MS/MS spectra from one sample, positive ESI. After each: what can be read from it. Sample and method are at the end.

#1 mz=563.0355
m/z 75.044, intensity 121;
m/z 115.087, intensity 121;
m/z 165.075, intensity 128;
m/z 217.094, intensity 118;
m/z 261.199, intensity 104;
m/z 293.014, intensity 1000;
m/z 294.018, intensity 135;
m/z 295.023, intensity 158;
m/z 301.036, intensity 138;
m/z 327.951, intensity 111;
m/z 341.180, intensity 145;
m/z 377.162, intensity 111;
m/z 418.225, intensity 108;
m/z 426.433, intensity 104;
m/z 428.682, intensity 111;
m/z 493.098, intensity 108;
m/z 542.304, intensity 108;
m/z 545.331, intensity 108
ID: By mass alone: 115.087 C5H11N2O+, 75.044 C3H7O2+. Observed at 2.3 min.

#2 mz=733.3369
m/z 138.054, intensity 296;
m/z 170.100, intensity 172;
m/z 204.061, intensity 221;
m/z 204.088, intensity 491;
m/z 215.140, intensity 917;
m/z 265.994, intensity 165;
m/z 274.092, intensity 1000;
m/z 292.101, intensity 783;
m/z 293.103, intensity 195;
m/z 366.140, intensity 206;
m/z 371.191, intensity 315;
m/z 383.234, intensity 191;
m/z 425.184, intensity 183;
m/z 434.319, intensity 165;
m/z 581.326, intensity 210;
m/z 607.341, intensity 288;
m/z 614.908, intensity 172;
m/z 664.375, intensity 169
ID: Formula candidates: C41H53N2O6S2+ 0.16. Observed at 2.3 min.

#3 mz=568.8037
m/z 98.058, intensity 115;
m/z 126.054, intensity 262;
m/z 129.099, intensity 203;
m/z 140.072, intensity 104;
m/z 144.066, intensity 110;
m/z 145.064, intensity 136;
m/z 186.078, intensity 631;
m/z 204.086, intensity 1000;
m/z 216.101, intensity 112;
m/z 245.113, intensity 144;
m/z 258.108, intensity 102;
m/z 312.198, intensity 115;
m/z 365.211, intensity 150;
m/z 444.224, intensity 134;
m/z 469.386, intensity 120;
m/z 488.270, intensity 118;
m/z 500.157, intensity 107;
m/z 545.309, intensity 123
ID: By mass alone: 144.066 C6H10NO3+, 140.072 C7H10NO2+. Observed at 2.7 min.

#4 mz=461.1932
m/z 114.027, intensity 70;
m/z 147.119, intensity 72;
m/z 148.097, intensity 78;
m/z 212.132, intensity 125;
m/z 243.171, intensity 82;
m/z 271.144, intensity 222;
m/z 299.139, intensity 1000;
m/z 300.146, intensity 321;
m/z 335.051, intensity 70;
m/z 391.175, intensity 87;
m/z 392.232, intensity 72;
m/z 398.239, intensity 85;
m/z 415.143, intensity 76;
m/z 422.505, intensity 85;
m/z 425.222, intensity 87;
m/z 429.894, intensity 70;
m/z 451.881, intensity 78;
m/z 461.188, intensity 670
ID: Mass differences fit C6H10O5 to 299.139. By mass alone: 148.097 C6H14NO3+. Observed at 3.3 min.

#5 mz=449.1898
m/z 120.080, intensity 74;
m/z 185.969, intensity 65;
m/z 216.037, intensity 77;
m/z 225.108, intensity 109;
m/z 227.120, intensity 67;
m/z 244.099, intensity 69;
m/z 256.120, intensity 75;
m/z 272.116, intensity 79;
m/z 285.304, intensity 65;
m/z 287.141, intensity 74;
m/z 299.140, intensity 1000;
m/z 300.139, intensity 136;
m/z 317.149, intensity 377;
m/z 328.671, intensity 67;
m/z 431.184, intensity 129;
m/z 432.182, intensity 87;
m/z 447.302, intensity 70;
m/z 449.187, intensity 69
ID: Mass differences fit C5H8O4 to 317.149. By mass alone: 120.080 C8H10N+. Observed at 3.5 min.

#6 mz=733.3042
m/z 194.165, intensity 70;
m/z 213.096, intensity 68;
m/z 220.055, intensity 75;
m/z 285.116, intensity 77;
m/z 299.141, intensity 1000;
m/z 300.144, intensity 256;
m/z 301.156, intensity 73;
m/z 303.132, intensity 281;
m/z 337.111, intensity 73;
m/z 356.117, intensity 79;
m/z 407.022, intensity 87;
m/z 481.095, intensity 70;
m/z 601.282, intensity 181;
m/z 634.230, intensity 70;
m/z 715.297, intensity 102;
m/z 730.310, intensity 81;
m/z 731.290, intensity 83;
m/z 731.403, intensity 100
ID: Mass differences fit H2O to 715.297. Formula candidates: C32H49N2O17+ 0.17. Observed at 4.0 min.

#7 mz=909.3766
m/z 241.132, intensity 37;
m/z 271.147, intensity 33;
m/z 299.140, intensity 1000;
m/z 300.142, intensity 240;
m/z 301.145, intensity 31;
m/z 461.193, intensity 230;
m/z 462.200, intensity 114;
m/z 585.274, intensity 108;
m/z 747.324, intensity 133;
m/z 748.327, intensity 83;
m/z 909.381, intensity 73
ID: Tentatively C=CC1=C(C)C(=Cc2[nH]c(Cc3[nH]c(C=C4NC(=O)C(C)=C4C=C)c(C)c3CCC(=O)OC3OC(CO)C(O)C(O)C3O)c(CCC(=O)OC3OC(CO)C(O)C(O)C3O)c2C)NC1=O or a related isomer (C45H56N4O16, [M+H]+). (p = 0.54). Observed at 4.1 min.
Fragment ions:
  m/z 299.140 C17H19N2O3+
  m/z 747.324 C39H47N4O11+
  m/z 909.381 precursor
Ranked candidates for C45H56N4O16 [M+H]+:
  C=CC1=C(C)C(=Cc2[nH]c(Cc3[nH]c(C=C4NC(=O)C(C)=C4C=C)c(C)c3CCC(=O)OC3OC(CO)C(O)C(O)C3O)c(CCC(=O)OC3OC(CO)C(O)C(O)C3O)c2C)NC1=O (54%)
  C=CC1=C(C)C(=Cc2[nH]c(Cc3c(CCC(=O)OC4OC(CO)C(O)C(O)C4O)c(C)c(C=C4NC(=O)C(C)=C4C=C)n3C3OC(CO)C(O)C(O)C3O)c(CCC(=O)O)c2C)NC1=O (in silico) (3%)
  other (43%)

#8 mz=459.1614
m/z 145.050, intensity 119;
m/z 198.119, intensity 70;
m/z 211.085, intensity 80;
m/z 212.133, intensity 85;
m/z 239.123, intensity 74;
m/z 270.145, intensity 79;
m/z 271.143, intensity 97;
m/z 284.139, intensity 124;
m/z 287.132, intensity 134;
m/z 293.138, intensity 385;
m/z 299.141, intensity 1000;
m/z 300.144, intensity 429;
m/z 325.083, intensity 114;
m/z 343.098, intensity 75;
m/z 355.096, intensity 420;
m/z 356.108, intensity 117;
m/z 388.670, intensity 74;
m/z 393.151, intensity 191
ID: Formula candidates: C19H27N2O11+ 0.17. Observed at 4.2 min.

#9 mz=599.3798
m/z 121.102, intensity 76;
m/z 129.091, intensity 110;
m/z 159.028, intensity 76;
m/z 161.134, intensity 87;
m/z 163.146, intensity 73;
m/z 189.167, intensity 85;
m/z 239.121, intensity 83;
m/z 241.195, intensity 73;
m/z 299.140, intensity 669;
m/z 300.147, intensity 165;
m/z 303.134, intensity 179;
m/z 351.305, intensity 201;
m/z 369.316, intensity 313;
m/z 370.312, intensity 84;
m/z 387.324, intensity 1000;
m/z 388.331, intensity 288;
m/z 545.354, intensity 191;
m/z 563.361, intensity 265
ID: Mass differences fit 2 H2O to 563.361. By mass alone: 161.134 C12H17+, 121.102 C9H13+. Observed at 4.5 min.

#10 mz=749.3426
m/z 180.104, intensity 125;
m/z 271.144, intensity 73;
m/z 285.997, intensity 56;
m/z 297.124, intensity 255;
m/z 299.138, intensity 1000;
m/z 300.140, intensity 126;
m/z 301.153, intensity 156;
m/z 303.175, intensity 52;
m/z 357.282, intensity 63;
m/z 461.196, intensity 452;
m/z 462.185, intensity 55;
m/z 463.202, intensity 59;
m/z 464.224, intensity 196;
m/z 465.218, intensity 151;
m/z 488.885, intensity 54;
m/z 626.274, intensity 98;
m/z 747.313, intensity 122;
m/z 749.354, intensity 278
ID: Formula candidates: C40H53N4O6S2+ 0.10. Observed at 4.5 min.

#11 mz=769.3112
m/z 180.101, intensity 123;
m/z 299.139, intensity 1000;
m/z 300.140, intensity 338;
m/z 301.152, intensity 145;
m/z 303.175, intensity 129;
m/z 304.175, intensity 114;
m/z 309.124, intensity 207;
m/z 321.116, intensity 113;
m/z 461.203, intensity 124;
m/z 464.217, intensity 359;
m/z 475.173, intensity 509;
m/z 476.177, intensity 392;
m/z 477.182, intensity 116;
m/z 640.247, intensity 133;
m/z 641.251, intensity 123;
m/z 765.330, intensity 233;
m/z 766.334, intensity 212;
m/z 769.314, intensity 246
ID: Ion formula probably C39H46N4NaO11+. Another ion of the same compound would help confirm this. (p = 0.55). Observed at 4.8 min.
Fragment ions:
  m/z 180.101 C10H14NO2+
  m/z 303.175 C22H23O+
  m/z 476.177 C24H27N3NaO6+
  m/z 769.314 precursor

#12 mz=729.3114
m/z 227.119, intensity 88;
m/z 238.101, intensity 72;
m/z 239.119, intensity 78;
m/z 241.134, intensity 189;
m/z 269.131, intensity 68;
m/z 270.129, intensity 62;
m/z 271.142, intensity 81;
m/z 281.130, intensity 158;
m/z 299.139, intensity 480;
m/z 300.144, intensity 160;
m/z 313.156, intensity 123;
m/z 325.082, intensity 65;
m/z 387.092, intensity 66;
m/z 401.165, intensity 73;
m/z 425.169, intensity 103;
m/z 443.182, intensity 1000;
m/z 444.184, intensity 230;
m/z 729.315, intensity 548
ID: Ion formula probably C39H45N4O10+. Another ion of the same compound would help confirm this. (p = 0.53). Observed at 4.8 min.
Fragment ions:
  m/z 227.119 C14H15N2O+
  m/z 239.119 C15H15N2O+
  m/z 241.134 C15H17N2O+
  m/z 269.131 C21H17+
  m/z 281.130 C17H17N2O2+
  m/z 299.139 C17H19N2O3+
  m/z 313.156 C18H21N2O3+
  m/z 325.082 C17H13N2O5+
  m/z 729.315 precursor

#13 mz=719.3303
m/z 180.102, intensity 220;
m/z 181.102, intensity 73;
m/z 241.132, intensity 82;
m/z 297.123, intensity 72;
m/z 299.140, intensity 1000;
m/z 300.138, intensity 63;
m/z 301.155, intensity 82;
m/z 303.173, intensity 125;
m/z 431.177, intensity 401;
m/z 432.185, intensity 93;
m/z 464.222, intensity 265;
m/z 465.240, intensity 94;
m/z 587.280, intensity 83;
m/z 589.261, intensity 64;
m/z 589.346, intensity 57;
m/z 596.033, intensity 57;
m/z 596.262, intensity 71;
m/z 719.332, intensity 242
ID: Ion formula probably C38H47N4O10+. Likely class: Tetrapyrroles and derivatives. (p = 0.59). Observed at 4.9 min.
Fragment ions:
  m/z 180.102 C10H14NO2+
  m/z 181.102 C14H13+
  m/z 241.132 C15H17N2O+
  m/z 297.123 C17H17N2O3+
  m/z 299.140 C17H19N2O3+
  m/z 301.155 C17H21N2O3+
  m/z 303.173 C22H23O+
  m/z 431.177 C17H27N4O9+
  m/z 432.185 C19H30NO10+
  m/z 719.332 precursor

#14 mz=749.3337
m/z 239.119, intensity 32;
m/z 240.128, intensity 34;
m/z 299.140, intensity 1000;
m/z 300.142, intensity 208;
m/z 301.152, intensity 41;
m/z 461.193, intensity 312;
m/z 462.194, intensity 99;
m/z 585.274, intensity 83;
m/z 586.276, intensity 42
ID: Tentatively COc1ccc2c(OC3CC4C(=O)N(C)CCCCC=CC5CC5(C(=O)NS(=O)(=O)C5(C)CC5)NC(=O)N4C3)cc(-c3cc(C(C)C)on3)nc2c1C or a related isomer (C38H48N6O8S, [M+H]+). (p = 0.50). Observed at 5.0 min.
Ranked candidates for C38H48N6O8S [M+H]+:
  COc1ccc2c(OC3CC4C(=O)N(C)CCCCC=CC5CC5(C(=O)NS(=O)(=O)C5(C)CC5)NC(=O)N4C3)cc(-c3cc(C(C)C)on3)nc2c1C (13%)
  COc1cc(C)c2nc(-c3cc(C(C)C)on3)cc(OC3CC4C(=O)N(C)CCCCC=CC5CC5(C(=O)NS(=O)(=O)C5(C)CC5)NC(=O)N4C3)c2c1 (10%)
  other (77%)

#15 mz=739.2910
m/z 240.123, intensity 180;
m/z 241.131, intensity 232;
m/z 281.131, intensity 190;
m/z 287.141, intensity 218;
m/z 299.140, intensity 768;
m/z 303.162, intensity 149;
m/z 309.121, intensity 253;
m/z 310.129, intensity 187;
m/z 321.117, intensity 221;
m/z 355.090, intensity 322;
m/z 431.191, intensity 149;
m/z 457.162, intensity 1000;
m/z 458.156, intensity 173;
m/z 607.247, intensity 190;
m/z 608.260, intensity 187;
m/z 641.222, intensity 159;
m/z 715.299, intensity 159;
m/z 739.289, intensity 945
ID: Mass differences fit C5H8O4 to 607.247. Observed at 5.0 min.

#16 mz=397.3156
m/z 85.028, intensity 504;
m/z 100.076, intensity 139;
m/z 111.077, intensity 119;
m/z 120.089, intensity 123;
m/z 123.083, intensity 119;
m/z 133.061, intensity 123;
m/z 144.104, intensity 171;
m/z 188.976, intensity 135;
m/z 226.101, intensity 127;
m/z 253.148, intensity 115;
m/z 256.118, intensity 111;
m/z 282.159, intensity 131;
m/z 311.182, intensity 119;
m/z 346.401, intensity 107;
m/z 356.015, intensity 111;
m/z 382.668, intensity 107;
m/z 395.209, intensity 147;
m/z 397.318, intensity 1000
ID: By mass alone: 100.076 C5H10NO+. Observed at 5.6 min.

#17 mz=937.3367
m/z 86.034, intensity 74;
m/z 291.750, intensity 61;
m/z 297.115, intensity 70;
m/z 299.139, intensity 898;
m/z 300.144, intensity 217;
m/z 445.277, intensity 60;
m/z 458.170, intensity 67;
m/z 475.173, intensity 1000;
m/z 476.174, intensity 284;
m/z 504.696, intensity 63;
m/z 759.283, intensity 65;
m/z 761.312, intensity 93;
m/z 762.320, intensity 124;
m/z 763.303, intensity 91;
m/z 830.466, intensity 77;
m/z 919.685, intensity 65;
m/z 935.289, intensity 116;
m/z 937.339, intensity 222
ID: Ion C45H53N4O18+, likely [M+H]+ of C45H52N4O18; structure open. Likely class: Tetrapyrroles and derivatives. (p = 0.81). Observed at 5.8 min.
Fragment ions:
  m/z 299.139 C17H19N2O3+
  m/z 458.170 C26H24N3O5+
  m/z 762.320 C40H48N3O12+
  m/z 937.339 precursor
Ranked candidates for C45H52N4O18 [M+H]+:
  Bilirubin diglucuronide, C=CC1=C(C)C(=Cc2[nH]c(Cc3[nH]c(C=C4NC(=O)C(C)=C4C=C)c(C)c3CCC(=O)OC3OC(C(=O)O)C(O)C(O)C3O)c(CCC(=O)OC3OC(C(=O)O)C(O)C(O)C3O)c2C)NC1=O (21%)
  other (79%)

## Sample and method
Source: Homo sapiens
Instrument: impact
Sample metadata: extract: ethanol-water (9:1); time: day 2; method: C18 reverse phase, ESI positive, Maxis Impact HD; clinical group: healthy; material: feces
Data set: Malawi Legume Study
